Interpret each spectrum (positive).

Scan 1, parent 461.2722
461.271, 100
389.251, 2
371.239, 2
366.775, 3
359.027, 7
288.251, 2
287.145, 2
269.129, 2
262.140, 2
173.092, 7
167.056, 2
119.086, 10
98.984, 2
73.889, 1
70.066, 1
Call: Fragments with one fitting formula: 173.092 C7H13N2O3+, 119.086 C9H11+. Formula: undetermined. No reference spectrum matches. Observed at 331 s.

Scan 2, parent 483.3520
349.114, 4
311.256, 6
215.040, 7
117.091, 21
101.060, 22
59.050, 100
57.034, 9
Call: Tentatively PPG (8), CC(O)COC(C)COC(C)COC(C)COC(C)COC(C)COC(C)COC(C)CO (C24H50O9, [M+H]+). Class: Organooxygen compounds. Confidence 0.58. Observed at 334 s.
Peak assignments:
57.034 C3H5O+
59.050 C3H7O+
101.060 C5H9O2+
117.091 C6H13O2+
215.040 C5H11O9+
Candidates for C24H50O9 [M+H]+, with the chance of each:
0.58 PPG (8), CC(O)COC(C)COC(C)COC(C)COC(C)COC(C)COC(C)COC(C)CO
0.42 something else

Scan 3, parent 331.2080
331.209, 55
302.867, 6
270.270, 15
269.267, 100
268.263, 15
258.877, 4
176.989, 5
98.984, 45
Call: The ion is C15H32NaO6+. This ion alone may not settle the call. Much of the strong signal is not assigned to this ion. Observed at 334 s.

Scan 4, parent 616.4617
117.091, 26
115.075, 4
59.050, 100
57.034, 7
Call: Tentatively PPG (10), CC(O)COC(C)COC(C)COC(C)COC(C)COC(C)COC(C)COC(C)COC(C)COC(C)CO (C30H62O11, [M+NH4]+). Class: Organooxygen compounds. Confidence 0.57. Observed at 335 s.
Peak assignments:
57.034 C3H5O+
59.050 C3H7O+
115.075 C6H11O2+
117.091 C6H13O2+
Candidates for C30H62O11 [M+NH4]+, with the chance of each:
0.57 PPG (10), CC(O)COC(C)COC(C)COC(C)COC(C)COC(C)COC(C)COC(C)COC(C)COC(C)CO
0.06 CC(O)COC(C)COC(C)COC(C)COC(C)COCC(C)OCC(C)OCC(C)OCC(C)OCC(C)O
0.37 something else

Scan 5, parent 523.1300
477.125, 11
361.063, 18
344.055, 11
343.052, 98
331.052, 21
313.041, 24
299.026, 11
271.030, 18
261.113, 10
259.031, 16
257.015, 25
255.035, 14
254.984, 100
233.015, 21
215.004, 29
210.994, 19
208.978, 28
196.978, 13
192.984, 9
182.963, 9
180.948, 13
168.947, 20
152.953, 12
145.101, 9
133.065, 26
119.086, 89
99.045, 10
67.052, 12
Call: Losses from the precursor: CH2O2 to 477.125. Fragments with one fitting formula: 119.086 C9H11+, 99.045 C5H7O2+. Ranked ion formulas (unconfirmed): C24H28ClN2O7S+, score 0.15. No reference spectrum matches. Observed at 336 s.

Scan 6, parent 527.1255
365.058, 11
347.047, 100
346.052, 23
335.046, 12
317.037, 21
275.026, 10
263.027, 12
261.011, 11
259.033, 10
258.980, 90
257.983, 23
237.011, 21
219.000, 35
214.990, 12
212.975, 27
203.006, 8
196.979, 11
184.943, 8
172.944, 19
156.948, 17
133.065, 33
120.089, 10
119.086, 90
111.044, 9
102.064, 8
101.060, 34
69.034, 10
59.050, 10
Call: Fragments with one fitting formula: 119.086 C9H11+, 111.044 C6H7O2+, 101.060 C5H9O2+, 69.034 C4H5O+, 59.050 C3H7O+. Formula: undetermined. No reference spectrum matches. Observed at 336 s.

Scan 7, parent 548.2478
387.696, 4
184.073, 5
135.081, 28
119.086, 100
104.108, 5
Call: Fragments with one fitting formula: 135.081 C9H11O+, 119.086 C9H11+. Ranked ion formulas (unconfirmed): C28H38NO10+, score 0.18. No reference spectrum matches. Observed at 337 s.

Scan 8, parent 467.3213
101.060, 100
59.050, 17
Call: Tentative composition C23H47O9+. Confidence 0.52. Observed at 341 s.
Peak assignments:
59.050 C3H7O+
101.060 C5H9O2+
Candidates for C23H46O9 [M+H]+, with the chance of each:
0.11 CC(=O)OC(C)COC(C)COC(C)COC(C)COC(C)COC(C)COC(C)CO (in silico)
0.89 something else

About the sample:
Sample origin: Bathymodiolus childressi
Mass spectrometer: Q Exactive
Preparation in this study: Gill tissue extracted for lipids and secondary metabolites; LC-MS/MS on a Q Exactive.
Material: gill tissue
Title: Bathymodiolus comp
MassIVE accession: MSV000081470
